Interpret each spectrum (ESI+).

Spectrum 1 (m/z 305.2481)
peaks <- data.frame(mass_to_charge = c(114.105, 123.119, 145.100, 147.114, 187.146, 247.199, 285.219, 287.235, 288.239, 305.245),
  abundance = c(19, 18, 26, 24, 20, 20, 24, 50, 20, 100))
Ion formula C20H33O2+; adduct and structure open. It comes off at 10.6 min.

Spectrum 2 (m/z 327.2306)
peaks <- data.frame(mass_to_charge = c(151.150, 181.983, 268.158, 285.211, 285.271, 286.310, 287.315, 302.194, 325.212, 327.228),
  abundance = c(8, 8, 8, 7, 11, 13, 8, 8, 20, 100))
Best ion formula, uncertain: C20H32NaO2+. Another ion of the same compound would help confirm this. It comes off at 11.0 min.

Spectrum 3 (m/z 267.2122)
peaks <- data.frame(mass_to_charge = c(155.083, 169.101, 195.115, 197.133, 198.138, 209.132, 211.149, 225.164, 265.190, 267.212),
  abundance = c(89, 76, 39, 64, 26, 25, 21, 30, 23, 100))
Best ion formula, uncertain: C20H27+. Some main peaks are unassigned, so the spectrum may be mixed. It comes off at 10.5 min.

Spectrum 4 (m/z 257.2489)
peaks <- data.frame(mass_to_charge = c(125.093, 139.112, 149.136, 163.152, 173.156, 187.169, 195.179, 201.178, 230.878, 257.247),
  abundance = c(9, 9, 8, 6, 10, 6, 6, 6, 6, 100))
Ion formula C16H33O2+; adduct and structure open. It comes off at 12.4 min.

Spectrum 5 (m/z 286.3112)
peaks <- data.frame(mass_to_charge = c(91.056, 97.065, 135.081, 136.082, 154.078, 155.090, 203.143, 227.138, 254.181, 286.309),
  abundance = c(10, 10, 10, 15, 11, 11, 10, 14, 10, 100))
Best ion formula, uncertain: C18H40NO+. This scan alone may not settle the call. It comes off at 12.1 min.

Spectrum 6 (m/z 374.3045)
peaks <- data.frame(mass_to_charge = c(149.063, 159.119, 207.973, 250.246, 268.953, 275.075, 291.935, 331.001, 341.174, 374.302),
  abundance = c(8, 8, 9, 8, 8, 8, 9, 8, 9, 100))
Best ion formula, uncertain: C22H41NNaO2+. Another ion of the same compound would help confirm this. It comes off at 11.1 min.

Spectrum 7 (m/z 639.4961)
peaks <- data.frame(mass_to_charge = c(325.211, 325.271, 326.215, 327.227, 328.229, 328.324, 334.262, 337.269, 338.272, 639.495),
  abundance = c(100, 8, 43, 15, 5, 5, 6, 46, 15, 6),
  annotation = c("C17H29N2O4+", "C20H37O3+", NA, NA, NA, "C20H42NO2+", NA, NA, NA, "C36H67N2O7+ (precursor)"))
Best ion formula, uncertain: C36H67N2O7+. Estimated probability 0.55. It comes off at 11.9 min.
Candidates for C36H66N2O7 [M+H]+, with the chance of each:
  CCCCCCCCCC=CCCCCCCCC(=O)OC(CCCCC)CCCCCC(=O)NCC(=O)NC(CO)C(=O)O (0.14)
  none of these (0.86)

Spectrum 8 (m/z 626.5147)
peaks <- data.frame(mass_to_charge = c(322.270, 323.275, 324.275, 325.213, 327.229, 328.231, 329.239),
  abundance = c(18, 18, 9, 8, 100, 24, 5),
  annotation = c("C20H36NO2+", "C24H35+", NA, "C22H29O2+", "C22H31O2+", NA, NA))
Best ion formula, uncertain: C40H68NO4+. Another ion of the same compound would help confirm this. Estimated probability 0.60. It comes off at 10.7 min.

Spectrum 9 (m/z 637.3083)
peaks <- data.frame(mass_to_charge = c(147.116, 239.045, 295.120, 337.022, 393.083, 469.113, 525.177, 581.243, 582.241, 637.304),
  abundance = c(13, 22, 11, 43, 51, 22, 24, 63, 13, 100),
  annotation = c("C11H15+", NA, NA, NA, "C15H23O8P2+", "C21H27O8P2+", "C25H35O8P2+", "C29H43O8P2+ (C4H8 lost)", NA, "C33H51O8P2+ (precursor)"))
C33H51O8P2+; most likely C33H50O8P2 as [M+H]+. No structure assigned. This scan alone may not settle the call. Estimated probability 0.72. It comes off at 12.3 min.
Candidates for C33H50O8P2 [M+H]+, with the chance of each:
  CC(C)(C)c1ccc(OP2(=O)OCC3(CO2)COP(=O)(Oc2ccc(C(C)(C)C)cc2C(C)(C)C)OC3)c(C(C)(C)C)c1 (0.35)
  none of these (0.65)

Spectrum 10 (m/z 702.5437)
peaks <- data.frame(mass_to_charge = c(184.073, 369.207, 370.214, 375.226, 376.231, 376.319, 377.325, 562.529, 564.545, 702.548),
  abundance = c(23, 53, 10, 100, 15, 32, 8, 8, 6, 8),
  annotation = c("C5H15NO4P+", NA, NA, NA, NA, "C24H42NO2+", NA, "C33H73NO3P+", NA, "C39H77NO7P+ (precursor)"))
Best ion formula, uncertain: C39H77NO7P+. It comes off at 12.0 min.

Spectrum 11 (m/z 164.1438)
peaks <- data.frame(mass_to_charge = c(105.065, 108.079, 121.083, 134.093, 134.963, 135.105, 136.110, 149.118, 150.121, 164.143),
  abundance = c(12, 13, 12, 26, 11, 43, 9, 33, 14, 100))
Ion formula C11H18N+; adduct and structure open. This scan alone may not settle the call. It comes off at 12.0 min.

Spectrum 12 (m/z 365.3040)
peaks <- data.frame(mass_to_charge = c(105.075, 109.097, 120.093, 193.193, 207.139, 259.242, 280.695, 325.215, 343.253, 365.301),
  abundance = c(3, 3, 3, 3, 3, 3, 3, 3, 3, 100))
Best ion formula, uncertain: C21H42NaO3+. Another ion of the same compound would help confirm this. It comes off at 12.4 min.

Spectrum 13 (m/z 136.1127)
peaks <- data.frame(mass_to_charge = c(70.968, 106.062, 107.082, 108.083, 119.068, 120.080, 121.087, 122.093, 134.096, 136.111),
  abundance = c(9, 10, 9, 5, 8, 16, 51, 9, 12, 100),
  annotation = c(NA, NA, NA, NA, NA, "C8H10N+ (CH4 lost)", NA, NA, NA, "C9H14N+ (precursor)"))
Ion formula C9H14N+; adduct and structure open. This scan alone may not settle the call. Estimated probability 0.90. It comes off at 11.5 min.

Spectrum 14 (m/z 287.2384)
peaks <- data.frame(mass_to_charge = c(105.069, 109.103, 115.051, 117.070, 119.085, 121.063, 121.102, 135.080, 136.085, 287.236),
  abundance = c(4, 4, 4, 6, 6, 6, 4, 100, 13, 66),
  annotation = c("C8H9+", NA, NA, "C9H9+", "C9H11+", "C8H9O+", "C9H13+", "C9H11O+", NA, "C20H31O+ (precursor)"))
C20H31O+; most likely C20H30O as [M+H]+. No structure assigned. Estimated probability 0.82. It comes off at 11.7 min.

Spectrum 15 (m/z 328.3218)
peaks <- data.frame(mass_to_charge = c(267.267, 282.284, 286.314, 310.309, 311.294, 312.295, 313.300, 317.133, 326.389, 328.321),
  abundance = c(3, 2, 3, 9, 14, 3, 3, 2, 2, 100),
  annotation = c("C18H35O+ (C2H7NO lost)", NA, NA, "C20H40NO+ (H2O lost)", "C20H39O2+ (NH3 lost)", NA, NA, NA, NA, "C20H42NO2+ (precursor)"))
Tentatively NAE 18:0, CCCCCCCCCCCCCCCCCC(=O)NCCO or a related isomer (C20H41NO2, [M+H]+). Estimated probability 0.56. It comes off at 11.9 min.
Candidates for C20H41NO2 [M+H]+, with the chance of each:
  NAE 18:0, CCCCCCCCCCCCCCCCCC(=O)NCCO (0.56)
  none of these (0.44)

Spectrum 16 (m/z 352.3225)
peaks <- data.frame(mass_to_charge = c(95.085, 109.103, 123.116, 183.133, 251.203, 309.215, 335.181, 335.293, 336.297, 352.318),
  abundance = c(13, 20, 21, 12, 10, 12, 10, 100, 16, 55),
  annotation = c("C7H11+", "C8H13+", "C9H15+", NA, NA, NA, NA, "C22H39O2+ (NH3 lost)", NA, "C22H42NO2+ (precursor)"))
Best ion formula, uncertain: C22H42NO2+. Estimated probability 0.85. It comes off at 11.2 min.

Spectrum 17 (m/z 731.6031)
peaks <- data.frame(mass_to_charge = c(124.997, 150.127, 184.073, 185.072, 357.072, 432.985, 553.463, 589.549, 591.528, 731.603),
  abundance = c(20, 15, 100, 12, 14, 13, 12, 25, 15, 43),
  annotation = c("C4HN2O3+", "C10H16N+", "C5H15NO4P+", NA, NA, NA, NA, NA, NA, "C41H84N2O6P+ (precursor)"))
Best ion formula, uncertain: C41H84N2O6P+. This scan alone may not settle the call. Estimated probability 0.78. It comes off at 12.0 min.

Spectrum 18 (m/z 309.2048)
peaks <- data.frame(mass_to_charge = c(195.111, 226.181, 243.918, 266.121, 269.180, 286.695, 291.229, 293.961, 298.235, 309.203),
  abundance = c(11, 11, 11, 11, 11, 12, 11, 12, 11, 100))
Best ion formula, uncertain: C16H30NaO4+. This scan alone may not settle the call. It comes off at 10.6 min.

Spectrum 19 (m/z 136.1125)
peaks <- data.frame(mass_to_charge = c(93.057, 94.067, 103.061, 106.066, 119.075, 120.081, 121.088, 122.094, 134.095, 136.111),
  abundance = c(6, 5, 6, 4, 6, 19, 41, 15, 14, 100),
  annotation = c(NA, NA, NA, "C7H8N+ (C2H6 lost)", NA, "C8H10N+ (CH4 lost)", NA, NA, NA, "C9H14N+ (precursor)"))
Ion formula C9H14N+; adduct and structure open. This scan alone may not settle the call. Estimated probability 0.98. It comes off at 12.1 min.

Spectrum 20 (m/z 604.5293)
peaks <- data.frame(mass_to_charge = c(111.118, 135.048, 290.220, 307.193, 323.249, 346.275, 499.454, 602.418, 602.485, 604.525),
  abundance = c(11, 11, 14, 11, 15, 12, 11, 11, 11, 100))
Ion formula C36H71NNaO4+; adduct and structure open. Another ion of the same compound would help confirm this. It comes off at 12.1 min.

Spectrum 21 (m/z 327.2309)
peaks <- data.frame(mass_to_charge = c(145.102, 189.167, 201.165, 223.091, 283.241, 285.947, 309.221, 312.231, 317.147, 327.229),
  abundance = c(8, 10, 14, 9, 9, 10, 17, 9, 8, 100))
Ion formula C20H32NaO2+; adduct and structure open. Another ion of the same compound would help confirm this. It comes off at 11.8 min.

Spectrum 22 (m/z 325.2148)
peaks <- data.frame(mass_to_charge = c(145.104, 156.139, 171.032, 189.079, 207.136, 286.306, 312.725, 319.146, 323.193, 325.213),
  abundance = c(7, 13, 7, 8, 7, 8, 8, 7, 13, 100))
Ion formula C20H30NaO2+; adduct and structure open. Another ion of the same compound would help confirm this. It comes off at 11.1 min.

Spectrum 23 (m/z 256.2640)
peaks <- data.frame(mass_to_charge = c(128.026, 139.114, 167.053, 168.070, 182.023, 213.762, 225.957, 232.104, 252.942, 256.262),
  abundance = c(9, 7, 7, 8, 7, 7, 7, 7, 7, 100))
Best ion formula, uncertain: C16H34NO+. This scan alone may not settle the call. It comes off at 11.3 min.

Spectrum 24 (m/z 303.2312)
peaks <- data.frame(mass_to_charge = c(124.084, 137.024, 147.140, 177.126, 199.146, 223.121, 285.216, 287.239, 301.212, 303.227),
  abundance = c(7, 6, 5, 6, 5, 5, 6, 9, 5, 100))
Best ion formula, uncertain: C20H31O2+. This scan alone may not settle the call. It comes off at 11.9 min.

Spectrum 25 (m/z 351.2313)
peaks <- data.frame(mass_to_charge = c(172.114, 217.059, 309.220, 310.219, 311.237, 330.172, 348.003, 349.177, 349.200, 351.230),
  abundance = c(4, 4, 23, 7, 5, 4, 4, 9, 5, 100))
Best ion formula, uncertain: C22H32NaO2+. Another ion of the same compound would help confirm this. It comes off at 11.7 min.

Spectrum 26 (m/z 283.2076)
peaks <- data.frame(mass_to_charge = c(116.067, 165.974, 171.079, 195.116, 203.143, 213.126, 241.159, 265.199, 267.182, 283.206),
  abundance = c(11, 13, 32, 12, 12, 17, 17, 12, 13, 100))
Best ion formula, uncertain: C20H27O+. It comes off at 11.4 min.

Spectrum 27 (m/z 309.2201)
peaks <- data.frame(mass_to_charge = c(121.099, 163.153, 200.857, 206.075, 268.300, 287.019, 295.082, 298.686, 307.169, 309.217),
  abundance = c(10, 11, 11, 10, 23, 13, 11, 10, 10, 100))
Ion formula C20H30NaO+; adduct and structure open. Another ion of the same compound would help confirm this. It comes off at 11.7 min.

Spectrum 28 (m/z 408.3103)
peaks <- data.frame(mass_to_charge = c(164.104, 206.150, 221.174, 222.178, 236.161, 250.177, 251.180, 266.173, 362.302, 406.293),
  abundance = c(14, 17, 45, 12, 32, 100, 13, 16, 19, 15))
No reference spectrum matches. No formula scored well. Losses from the precursor: CH2O2 to 362.302. It comes off at 12.3 min.

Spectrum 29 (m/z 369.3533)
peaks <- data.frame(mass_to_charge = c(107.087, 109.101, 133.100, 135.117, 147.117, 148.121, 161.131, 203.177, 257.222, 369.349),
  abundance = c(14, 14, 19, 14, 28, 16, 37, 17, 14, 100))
Ion formula C27H45+; adduct and structure open. It comes off at 11.9 min.

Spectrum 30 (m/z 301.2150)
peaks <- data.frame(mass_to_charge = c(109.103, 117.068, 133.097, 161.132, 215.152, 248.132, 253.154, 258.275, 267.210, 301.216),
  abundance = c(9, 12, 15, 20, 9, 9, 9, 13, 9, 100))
Ion formula C18H30NaO2+; adduct and structure open. Another ion of the same compound would help confirm this. It comes off at 11.2 min.

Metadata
Species: Streptococcus infantis
Mass spectrometer: maXis
Material: biofilm extract
Data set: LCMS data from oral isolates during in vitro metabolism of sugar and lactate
